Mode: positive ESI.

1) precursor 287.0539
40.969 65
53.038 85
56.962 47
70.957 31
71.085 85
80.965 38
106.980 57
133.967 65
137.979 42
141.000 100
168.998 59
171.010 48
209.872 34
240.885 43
By mass alone: 71.085 C5H11+, 53.038 C4H5+. Formula candidates: C9H20O4PS2+ 0.20. RT = 140 s

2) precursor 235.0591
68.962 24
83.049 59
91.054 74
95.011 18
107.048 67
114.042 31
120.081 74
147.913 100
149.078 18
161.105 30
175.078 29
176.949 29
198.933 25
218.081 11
By mass alone: 91.054 C7H7+. Possible markers: 91.054 (benzyl or tropylium). RT = 140 s

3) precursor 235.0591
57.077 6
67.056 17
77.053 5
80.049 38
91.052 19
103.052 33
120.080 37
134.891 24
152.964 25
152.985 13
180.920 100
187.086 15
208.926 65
By mass alone: 80.049 C5H6N+. RT = 140 s

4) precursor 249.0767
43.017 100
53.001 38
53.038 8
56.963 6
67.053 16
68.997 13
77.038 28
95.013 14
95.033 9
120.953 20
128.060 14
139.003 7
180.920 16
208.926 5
Ion C13H13O5+, likely [M+H]+ of C13H12O5; structure open. (p = 0.89). RT = 141 s

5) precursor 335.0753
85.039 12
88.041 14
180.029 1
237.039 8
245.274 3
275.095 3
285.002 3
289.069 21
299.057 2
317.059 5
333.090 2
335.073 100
Precursor loses CH2O2 to 289.069. By mass alone: 85.039 C3H5N2O+. RT = 141 s

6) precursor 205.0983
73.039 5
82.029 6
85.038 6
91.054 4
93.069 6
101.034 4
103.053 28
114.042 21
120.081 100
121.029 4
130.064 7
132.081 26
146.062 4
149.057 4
Tentatively O=C1CNC(=O)C(Cc2ccccc2)N1 or a related isomer (C11H12N2O2, [M+H]+). Class: Carboxylic acids and derivatives. (p = 0.54). RT = 142 s.
Ranked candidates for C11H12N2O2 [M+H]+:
- 54% O=C1CNC(=O)C(Cc2ccccc2)N1
- 46% not listed

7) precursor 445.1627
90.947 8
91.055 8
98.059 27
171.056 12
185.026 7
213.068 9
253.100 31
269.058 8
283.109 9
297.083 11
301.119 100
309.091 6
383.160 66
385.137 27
Likely metal adduct ion. (p = 0.72). RT = 144 s

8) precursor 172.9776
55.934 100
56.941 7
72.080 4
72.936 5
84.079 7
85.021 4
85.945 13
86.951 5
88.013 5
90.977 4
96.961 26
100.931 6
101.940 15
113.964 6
Likely inorganic or metal-containing ion. (p = 0.80). RT = 145 s

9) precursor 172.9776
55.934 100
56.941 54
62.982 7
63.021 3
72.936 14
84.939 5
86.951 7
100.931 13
Likely inorganic or metal-containing ion. (p = 0.80). RT = 145 s

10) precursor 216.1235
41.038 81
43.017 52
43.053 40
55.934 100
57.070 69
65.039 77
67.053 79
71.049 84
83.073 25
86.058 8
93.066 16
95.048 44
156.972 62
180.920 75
Ion C10H18NO4+, likely [M+H]+ of C10H17NO4; structure open. (p = 0.90). RT = 146 s

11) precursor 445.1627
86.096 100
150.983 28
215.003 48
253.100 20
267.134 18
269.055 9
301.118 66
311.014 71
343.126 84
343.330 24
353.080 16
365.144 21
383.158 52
Likely metal adduct ion. This scan alone may not settle the call. (p = 0.70). RT = 147 s

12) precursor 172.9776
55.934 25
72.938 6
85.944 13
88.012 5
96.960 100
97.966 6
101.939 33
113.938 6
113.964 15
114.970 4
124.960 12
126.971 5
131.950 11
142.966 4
Likely inorganic or metal-containing ion. (p = 0.80). RT = 147 s

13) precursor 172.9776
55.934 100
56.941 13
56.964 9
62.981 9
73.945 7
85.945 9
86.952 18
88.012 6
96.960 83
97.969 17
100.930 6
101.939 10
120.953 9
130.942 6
Likely inorganic or metal-containing ion. (p = 0.80). RT = 148 s

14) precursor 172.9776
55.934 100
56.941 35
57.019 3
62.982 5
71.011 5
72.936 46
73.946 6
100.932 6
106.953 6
Likely inorganic or metal-containing ion. (p = 0.80). RT = 148 s

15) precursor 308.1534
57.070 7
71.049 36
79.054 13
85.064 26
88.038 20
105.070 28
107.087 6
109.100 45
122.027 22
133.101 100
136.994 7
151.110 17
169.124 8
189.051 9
Ion C13H26NO5S+, likely [M+H]+ of C13H25NO5S; structure open. This scan alone may not settle the call. (p = 0.90). RT = 148 s

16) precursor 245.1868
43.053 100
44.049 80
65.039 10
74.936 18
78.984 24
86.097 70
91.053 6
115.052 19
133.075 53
Tentatively Leucylleucine, CC(C)CC(N)C(=O)NC(CC(C)C)C(=O)O or a related isomer (C12H24N2O3, [M+H]+). Class: Carboxylic acids and derivatives. (p = 0.66). RT = 149 s.
Ranked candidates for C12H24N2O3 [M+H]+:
- 66% Leucylleucine, CC(C)CC(N)C(=O)NC(CC(C)C)C(=O)O
- 4% H-Leu-Ile-OH, CCC(C)C(NC(=O)C(N)CC(C)C)C(=O)O
- 30% not listed

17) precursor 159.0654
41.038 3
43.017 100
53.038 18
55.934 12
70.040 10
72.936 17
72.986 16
Tentatively 4,6-dioxoheptanoic acid, CC(=O)CC(=O)CCC(=O)O (C7H10O4, [M+H]+). (p = 0.56). RT = 152 s.
Ranked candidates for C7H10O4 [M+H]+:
- 56% 4,6-dioxoheptanoic acid, CC(=O)CC(=O)CCC(=O)O
- 44% not listed

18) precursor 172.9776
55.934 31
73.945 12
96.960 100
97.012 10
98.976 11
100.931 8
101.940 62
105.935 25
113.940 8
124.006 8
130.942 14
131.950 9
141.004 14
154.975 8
Likely inorganic or metal-containing ion. (p = 0.80). RT = 152 s

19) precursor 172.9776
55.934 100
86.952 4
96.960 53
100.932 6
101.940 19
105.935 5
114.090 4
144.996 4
Likely inorganic or metal-containing ion. (p = 0.80). RT = 152 s

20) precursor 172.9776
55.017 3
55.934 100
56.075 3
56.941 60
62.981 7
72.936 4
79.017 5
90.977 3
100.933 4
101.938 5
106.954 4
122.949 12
Likely inorganic or metal-containing ion. (p = 0.80). RT = 152 s

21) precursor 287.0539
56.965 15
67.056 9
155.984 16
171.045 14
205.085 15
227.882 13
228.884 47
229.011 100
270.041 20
Ion formula C13H12NaO6+; adduct and structure open. Another ion of the same compound would help confirm this. RT = 155 s

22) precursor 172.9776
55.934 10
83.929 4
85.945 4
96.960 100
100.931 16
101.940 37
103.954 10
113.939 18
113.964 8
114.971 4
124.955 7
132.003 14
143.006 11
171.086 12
Likely inorganic or metal-containing ion. (p = 0.80). RT = 155 s

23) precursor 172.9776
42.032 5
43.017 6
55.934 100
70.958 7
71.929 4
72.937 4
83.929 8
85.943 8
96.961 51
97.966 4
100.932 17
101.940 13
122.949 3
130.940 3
Likely inorganic or metal-containing ion. (p = 0.80). RT = 155 s

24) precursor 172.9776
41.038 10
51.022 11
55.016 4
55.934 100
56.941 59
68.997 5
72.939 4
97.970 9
Likely inorganic or metal-containing ion. (p = 0.80). RT = 156 s

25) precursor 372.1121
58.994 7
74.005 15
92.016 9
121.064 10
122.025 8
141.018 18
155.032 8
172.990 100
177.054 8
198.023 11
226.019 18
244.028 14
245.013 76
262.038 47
Ion C16H22NO7S+, likely [M+H]+ of C16H21NO7S; structure open. Class: Carboxylic acids and derivatives. (p = 0.82). RT = 156 s

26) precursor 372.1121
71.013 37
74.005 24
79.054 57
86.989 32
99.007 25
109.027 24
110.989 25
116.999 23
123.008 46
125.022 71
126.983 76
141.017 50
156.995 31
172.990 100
Ion C16H22NO7S+, likely [M+H]+ of C16H21NO7S; structure open. Class: Carboxylic acids and derivatives. This scan alone may not settle the call. (p = 0.88). RT = 156 s

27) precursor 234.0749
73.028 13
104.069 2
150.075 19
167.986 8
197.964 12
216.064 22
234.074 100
Precursor loses H2O to 216.064. By mass alone: 73.028 C3H5O2+. Formula candidates: C7H17KNO5+ 0.32. RT = 157 s

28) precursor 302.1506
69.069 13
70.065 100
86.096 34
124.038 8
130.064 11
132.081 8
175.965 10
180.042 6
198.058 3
Tentatively prolyltryptophan, O=C(O)C(Cc1c[nH]c2ccccc12)NC(=O)C1CCCN1 or a related isomer (C16H19N3O3, [M+H]+). Class: Carboxylic acids and derivatives. (p = 0.59). RT = 157 s.
Ranked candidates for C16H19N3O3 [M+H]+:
- 59% prolyltryptophan, O=C(O)C(Cc1c[nH]c2ccccc12)NC(=O)C1CCCN1
- 41% not listed

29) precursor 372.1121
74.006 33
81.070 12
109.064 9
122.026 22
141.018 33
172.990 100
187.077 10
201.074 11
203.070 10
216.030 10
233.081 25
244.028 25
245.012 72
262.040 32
Ion C16H22NO7S+, likely [M+H]+ of C16H21NO7S; structure open. (p = 0.81). RT = 158 s

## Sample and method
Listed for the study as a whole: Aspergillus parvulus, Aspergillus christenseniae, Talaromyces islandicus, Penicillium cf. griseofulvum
Acquired on: 6545 Q-TOF LC/MS
Study: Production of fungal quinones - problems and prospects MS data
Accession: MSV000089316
